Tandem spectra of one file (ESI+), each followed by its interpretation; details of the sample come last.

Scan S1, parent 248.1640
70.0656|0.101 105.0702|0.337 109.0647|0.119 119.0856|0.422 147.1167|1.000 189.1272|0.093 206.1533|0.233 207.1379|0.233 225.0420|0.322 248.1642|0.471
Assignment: Neutral losses: C2H2O to 206.1533. Assigned ions: 147.1167 C11H15+, 119.0856 C9H11+, 105.0702 C8H9+. Ion formula probably C15H22NO2+. (p = 0.89). tR 128 s.

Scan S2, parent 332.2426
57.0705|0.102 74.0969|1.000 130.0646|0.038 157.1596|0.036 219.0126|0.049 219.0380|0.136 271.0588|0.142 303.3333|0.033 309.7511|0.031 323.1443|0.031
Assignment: Peaks explained: 74.0969 C4H12N+, 57.0705 C4H9+. Ion formula probably C17H34NO5+. (p = 0.67). tR 133 s.

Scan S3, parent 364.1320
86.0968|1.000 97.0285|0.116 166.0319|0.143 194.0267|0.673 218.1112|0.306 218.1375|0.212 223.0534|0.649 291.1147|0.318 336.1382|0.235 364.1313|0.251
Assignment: Neutral losses: CO to 336.1382. Ranked ion formulas (unconfirmed): C17H22N3O4S+ (score 0.84, explains 67%). If right, neutral C17H21N3O4S, [M+H]+. If C17H22N3O4S+: fragment formulas: 194.0267 C9H8NO2S+, 86.0968 C5H12N+. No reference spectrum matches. tR 135 s.

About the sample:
Organism: Streptomyces sp.
Instrument: Q Exactive HF
Dataset: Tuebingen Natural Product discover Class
